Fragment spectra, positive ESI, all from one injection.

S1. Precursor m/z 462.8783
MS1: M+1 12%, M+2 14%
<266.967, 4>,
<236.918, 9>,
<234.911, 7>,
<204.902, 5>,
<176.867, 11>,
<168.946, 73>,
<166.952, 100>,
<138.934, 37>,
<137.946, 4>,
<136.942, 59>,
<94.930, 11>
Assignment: Reads as inorganic or metal-containing ion. Estimated probability 0.80. RT = 4.1 min

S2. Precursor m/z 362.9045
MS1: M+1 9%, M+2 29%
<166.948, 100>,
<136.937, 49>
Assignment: Reads as inorganic or metal-containing ion. Estimated probability 0.80. RT = 4.1 min

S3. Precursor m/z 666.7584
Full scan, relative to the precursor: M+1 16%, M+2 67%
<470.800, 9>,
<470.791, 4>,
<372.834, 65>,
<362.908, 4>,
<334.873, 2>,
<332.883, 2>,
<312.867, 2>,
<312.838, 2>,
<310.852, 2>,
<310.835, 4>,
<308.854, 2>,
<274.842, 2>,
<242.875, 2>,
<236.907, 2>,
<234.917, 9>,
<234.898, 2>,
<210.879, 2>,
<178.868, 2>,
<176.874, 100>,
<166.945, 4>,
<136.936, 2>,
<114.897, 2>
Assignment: Reads as inorganic or metal-containing ion. Estimated probability 0.80. RT = 4.1 min

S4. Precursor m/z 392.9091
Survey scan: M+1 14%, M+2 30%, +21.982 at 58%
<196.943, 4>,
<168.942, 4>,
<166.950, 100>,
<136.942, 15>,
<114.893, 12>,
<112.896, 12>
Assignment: Reads as inorganic or metal-containing ion. Estimated probability 0.80. RT = 4.1 min

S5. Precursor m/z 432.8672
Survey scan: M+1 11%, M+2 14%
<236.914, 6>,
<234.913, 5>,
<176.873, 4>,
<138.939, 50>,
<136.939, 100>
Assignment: Reads as inorganic or metal-containing ion. Estimated probability 0.80. RT = 4.1 min

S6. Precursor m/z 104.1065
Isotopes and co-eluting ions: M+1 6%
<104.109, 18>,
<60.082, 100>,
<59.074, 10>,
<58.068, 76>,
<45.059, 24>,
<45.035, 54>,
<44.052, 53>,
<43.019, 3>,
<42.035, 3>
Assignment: Ion formula C5H14NO+; adduct and structure open. This ion alone may not settle the call. Much of the strong signal is not assigned to this ion. RT = 4.2 min

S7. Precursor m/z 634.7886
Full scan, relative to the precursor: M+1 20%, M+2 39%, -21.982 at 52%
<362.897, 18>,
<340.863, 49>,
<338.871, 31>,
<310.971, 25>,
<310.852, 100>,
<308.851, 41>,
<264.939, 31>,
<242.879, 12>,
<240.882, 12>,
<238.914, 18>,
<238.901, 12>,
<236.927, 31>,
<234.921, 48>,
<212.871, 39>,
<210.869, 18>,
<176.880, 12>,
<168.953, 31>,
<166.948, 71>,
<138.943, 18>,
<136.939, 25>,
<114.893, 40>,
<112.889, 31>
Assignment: Reads as inorganic or metal-containing ion. Estimated probability 0.65. RT = 4.1 min

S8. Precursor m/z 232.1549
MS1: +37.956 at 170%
<161.085, 12>,
<144.100, 3>,
<85.028, 100> C4H5O2+,
<60.082, 3>,
<57.033, 2>
Assignment: Ion formula C11H22NO4+; adduct and structure open. This scan alone may not settle the call. Estimated probability 0.98. RT = 4.1 min

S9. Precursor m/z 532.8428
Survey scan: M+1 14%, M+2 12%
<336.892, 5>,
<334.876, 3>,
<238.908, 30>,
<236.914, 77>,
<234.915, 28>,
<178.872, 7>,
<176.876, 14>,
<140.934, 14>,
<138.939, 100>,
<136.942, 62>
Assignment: Reads as inorganic or metal-containing ion. Estimated probability 0.80. RT = 4.1 min

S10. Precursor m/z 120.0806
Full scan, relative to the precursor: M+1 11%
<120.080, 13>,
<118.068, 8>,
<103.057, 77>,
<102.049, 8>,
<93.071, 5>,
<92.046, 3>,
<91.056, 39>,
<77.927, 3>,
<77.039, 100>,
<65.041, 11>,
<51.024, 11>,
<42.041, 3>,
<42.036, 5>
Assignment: Ion formula C8H10N+; adduct and structure open. This scan alone may not settle the call. RT = 4.1 min

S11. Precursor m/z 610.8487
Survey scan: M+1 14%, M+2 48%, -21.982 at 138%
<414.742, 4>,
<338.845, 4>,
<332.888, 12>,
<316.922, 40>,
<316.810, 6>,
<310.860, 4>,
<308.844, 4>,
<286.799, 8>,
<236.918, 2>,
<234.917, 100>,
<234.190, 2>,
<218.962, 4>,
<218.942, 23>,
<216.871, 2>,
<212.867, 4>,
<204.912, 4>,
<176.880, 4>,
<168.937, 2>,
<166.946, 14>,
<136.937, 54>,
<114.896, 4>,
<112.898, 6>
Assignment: Reads as inorganic or metal-containing ion. Estimated probability 0.80. RT = 4.1 min

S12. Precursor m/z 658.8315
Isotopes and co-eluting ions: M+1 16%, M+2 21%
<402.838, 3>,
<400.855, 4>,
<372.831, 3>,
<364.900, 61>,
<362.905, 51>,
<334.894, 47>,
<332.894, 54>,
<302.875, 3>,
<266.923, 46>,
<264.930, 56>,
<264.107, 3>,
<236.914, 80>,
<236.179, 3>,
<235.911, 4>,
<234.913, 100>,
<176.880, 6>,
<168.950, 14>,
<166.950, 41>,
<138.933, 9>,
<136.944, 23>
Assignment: Reads as inorganic or metal-containing ion. Estimated probability 0.80. RT = 4.1 min

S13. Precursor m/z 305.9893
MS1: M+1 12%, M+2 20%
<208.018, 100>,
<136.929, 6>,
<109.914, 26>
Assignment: Tentative composition C7H11NNaO7P2+. This scan alone may not settle the call. Much of the strong signal is not assigned to this ion. RT = 4.2 min

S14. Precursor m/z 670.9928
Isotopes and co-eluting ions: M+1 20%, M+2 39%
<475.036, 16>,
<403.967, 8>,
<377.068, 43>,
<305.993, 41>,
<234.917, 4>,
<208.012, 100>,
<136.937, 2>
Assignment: Formula candidates: C15H21N4O20P2S+ 0.18. RT = 4.2 min

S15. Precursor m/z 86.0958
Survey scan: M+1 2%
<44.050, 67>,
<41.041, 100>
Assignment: Ion formula C5H12N+; adduct and structure open. This scan alone may not settle the call. Much of the strong signal is not assigned to this ion. RT = 4.2 min

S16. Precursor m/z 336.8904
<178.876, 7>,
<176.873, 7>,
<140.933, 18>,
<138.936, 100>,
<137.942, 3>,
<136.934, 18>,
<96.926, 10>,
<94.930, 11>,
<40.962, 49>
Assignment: Reads as inorganic or metal-containing ion. Estimated probability 0.80. RT = 4.1 min

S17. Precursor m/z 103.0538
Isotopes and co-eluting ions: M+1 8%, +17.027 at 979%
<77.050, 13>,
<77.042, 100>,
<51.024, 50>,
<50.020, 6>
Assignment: Ion formula C8H7+; adduct and structure open. May be an in-source fragment. Much of the strong signal is not assigned to this ion. RT = 4.1 min

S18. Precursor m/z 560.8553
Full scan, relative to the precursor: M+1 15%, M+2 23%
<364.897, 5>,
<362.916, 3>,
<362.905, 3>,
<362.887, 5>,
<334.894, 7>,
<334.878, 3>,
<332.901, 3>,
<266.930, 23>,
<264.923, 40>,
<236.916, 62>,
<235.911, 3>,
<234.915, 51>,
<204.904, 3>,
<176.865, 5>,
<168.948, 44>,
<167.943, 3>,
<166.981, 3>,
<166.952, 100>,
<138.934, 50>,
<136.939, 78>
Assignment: Reads as inorganic or metal-containing ion. Estimated probability 0.80. RT = 4.1 min

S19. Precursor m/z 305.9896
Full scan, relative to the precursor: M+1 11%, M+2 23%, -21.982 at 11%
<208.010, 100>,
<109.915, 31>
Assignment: Tentative composition C7H11NNaO7P2+. This scan alone may not settle the call. RT = 4.2 min

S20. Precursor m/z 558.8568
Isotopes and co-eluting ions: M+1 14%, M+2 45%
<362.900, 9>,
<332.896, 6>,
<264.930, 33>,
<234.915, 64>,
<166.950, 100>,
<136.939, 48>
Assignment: Reads as inorganic or metal-containing ion. Estimated probability 0.80. RT = 4.1 min

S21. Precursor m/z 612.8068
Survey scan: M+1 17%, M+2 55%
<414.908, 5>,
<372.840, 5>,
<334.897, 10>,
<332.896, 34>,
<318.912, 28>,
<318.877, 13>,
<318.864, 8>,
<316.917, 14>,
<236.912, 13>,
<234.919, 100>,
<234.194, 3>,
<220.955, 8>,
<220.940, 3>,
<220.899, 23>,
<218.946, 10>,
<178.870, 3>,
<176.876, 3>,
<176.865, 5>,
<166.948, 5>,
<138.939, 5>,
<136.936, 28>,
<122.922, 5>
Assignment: Reads as inorganic or metal-containing ion. Estimated probability 0.80. RT = 4.1 min

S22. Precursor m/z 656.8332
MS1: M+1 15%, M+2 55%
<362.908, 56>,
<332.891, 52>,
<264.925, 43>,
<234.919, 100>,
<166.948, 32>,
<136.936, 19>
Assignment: Reads as inorganic or metal-containing ion. Estimated probability 0.80. RT = 4.1 min

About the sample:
Source: Homo sapiens
Acquired on: ABI Sciex 6600 TripleTOF
Sample: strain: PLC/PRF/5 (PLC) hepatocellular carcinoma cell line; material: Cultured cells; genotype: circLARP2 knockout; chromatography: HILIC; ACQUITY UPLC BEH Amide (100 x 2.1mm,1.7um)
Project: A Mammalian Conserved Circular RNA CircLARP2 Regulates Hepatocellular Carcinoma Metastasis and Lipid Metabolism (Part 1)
